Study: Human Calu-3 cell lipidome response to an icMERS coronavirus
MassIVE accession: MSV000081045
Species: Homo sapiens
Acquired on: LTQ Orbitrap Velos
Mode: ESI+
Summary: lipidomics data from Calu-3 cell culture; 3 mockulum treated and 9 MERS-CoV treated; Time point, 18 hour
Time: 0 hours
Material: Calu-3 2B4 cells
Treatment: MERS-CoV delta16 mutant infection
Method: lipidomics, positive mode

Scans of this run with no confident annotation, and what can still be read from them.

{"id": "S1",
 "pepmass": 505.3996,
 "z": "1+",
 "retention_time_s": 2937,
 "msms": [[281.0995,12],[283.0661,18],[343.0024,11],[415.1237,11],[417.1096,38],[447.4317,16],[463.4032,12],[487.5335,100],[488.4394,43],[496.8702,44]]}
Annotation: Likely siloxane background ion. A better scan would help confirm this.

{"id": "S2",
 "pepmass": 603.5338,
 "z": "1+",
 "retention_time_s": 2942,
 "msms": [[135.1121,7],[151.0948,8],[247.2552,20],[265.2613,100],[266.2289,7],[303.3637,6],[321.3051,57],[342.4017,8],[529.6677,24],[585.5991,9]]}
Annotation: Ion formula probably C39H71O4+.

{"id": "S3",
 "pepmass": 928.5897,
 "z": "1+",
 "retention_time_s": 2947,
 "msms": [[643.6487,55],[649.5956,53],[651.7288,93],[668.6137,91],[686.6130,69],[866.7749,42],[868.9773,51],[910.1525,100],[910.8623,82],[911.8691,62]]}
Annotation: Ion formula probably C49H87NO13P+. A better scan would help confirm this.

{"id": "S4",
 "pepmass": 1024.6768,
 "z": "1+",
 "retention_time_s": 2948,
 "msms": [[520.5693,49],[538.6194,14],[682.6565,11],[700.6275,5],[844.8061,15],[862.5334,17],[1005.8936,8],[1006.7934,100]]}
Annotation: Ion formula probably C52H98NO18+. A better scan would help confirm this. Some main peaks are unassigned, so the spectrum may be mixed.

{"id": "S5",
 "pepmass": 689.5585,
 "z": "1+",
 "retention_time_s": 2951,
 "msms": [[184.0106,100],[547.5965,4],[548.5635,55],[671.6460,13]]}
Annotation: Ion formula probably C38H78N2O6P+. A better scan would help confirm this.

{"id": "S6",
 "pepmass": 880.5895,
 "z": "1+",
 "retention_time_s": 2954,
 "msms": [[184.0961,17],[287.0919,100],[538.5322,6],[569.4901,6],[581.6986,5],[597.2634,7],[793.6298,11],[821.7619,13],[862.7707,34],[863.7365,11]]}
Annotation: Likely the lipid PI 36:2 (C45H83O13P, [M+NH4]+). This ion alone may not settle the call.

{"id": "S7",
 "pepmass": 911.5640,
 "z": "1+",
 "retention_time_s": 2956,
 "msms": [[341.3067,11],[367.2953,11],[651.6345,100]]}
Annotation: Ion formula C49H84O13P+; adduct and structure open. A better scan would help confirm this. Some main peaks are unassigned, so the spectrum may be mixed.

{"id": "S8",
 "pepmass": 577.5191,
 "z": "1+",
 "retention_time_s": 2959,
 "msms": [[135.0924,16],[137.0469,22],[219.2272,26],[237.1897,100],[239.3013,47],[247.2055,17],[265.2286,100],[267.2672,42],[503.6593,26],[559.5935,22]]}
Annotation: Ion formula probably C37H69O4+.

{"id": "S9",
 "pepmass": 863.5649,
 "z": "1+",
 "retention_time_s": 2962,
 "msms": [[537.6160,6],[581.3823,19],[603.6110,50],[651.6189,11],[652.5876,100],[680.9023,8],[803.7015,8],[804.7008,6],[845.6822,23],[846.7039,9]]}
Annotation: Ion formula probably C45H84O13P+. A better scan would help confirm this.

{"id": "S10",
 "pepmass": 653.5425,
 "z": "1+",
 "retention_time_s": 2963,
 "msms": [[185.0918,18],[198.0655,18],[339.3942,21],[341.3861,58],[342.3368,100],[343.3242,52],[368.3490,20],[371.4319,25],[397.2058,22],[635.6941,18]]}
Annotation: Ion formula probably C43H71O4+. What was isolated is the M+2 isotope of that ion.

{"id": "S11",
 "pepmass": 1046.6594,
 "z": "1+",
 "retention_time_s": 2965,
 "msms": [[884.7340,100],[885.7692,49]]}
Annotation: Ion formula probably C52H97NNaO18+. This ion alone may not settle the call.

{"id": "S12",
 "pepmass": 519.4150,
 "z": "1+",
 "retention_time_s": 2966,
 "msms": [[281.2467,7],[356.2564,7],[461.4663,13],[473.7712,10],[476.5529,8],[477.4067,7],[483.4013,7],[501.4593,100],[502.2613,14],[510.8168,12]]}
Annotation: Ion formula probably C31H55N2O4+. A better scan would help confirm this. Some main peaks are unassigned, so the spectrum may be mixed.

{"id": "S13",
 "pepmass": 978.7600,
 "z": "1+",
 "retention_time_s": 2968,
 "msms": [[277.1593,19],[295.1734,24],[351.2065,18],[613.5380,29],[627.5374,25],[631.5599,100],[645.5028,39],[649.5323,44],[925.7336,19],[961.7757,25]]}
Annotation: Ion formula probably C57H104NO11+. A better scan would help confirm this.

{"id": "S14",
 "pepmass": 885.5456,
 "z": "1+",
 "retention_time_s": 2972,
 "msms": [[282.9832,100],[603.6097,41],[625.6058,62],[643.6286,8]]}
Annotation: Ion C45H83NaO13P+, likely [M+Na]+ of C45H83O13P; structure open. Likely class: Glycerophospholipids. A better scan would help confirm this.

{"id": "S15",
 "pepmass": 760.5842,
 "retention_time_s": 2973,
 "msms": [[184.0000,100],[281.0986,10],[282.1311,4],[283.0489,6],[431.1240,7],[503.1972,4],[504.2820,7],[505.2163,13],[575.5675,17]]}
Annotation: Tentatively the lipid PC 34:1 (C42H82NO8P, [M+H]+).

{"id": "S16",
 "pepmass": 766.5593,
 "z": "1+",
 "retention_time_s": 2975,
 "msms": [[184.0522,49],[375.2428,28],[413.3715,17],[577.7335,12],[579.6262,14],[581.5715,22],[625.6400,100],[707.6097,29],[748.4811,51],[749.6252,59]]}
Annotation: Ion formula probably C40H81NO10P+. Some main peaks are unassigned, so the spectrum may be mixed.

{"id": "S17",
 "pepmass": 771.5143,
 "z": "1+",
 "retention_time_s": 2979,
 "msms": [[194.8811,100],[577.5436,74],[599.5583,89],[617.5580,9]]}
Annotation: Ion formula probably C42H76O10P+. A better scan would help confirm this.

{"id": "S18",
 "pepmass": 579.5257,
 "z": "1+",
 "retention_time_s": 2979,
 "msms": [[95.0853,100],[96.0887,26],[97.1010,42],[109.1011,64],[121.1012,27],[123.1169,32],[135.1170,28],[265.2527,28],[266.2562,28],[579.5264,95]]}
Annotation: By mass alone: 135.1170 C10H15+, 123.1169 C9H15+, 109.1011 C8H13+, 97.1010 C7H13+, 95.0853 C7H11+. Formula: undetermined. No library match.

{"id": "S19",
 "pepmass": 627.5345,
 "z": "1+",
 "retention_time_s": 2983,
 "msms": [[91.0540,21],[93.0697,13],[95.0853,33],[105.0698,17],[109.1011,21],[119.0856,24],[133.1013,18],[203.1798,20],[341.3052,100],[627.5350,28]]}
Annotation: Ion formula probably C41H71O4+.

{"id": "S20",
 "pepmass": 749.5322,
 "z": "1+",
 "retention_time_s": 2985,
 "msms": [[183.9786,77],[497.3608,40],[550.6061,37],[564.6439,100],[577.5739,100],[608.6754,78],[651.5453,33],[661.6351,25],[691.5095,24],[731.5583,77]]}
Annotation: Ion formula probably C40H78O10P+. A better scan would help confirm this. Some main peaks are unassigned, so the spectrum may be mixed.

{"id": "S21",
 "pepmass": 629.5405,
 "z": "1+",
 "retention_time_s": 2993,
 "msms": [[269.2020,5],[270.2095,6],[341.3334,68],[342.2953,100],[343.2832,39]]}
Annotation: Ion formula probably C41H71O4+. What was isolated is the M+2 isotope of that ion.

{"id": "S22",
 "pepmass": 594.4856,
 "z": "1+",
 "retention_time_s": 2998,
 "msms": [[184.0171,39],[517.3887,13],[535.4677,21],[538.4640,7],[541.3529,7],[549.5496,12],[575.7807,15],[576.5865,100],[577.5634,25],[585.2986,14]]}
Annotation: Ion formula C32H69NO6P+; adduct and structure open. A better scan would help confirm this.

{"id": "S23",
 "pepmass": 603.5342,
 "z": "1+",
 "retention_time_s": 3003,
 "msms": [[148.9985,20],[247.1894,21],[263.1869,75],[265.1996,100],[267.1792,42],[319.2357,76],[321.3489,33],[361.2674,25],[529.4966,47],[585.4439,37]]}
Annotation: Ion formula probably C39H71O4+.

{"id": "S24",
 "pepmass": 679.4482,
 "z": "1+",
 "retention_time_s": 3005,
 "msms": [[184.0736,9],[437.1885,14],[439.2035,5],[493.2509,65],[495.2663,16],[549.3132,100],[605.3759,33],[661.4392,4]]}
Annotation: Ranked ion formulas (unconfirmed): C42H64O5P+ (97% of fragment height); C32H63N4O11+ (100% of fragment height). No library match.

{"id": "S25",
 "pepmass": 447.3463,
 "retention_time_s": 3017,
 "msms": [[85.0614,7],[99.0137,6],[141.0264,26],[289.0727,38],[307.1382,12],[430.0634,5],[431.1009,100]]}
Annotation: Ion formula probably C28H47O4+. Some main peaks are unassigned, so the spectrum may be mixed.

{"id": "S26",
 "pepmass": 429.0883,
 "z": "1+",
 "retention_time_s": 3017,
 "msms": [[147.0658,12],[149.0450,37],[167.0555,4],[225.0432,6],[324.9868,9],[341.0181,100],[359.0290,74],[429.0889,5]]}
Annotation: Likely siloxane background ion.

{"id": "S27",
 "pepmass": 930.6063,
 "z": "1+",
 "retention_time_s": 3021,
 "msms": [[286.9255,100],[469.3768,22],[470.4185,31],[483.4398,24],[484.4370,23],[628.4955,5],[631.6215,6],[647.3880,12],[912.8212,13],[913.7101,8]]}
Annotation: Ion formula probably C49H89NO13P+. Some main peaks are unassigned, so the spectrum may be mixed.

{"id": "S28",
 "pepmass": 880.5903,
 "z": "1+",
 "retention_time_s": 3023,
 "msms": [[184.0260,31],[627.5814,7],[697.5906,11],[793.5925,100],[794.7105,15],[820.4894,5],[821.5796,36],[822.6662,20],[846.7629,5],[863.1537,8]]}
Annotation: Ion formula probably C45H87NO13P+. A better scan would help confirm this.

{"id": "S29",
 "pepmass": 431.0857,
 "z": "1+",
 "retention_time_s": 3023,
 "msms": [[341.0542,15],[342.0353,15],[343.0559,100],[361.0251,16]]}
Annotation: Ranked ion formulas (unconfirmed): C14H25O11P2+ (78% of fragment height). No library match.

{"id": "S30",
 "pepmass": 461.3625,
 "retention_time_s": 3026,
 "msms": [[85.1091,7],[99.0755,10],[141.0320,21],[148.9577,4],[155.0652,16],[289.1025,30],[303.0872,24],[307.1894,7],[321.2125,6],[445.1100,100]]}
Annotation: Ion formula C29H49O4+; adduct and structure open. A better scan would help confirm this. Some main peaks are unassigned, so the spectrum may be mixed.
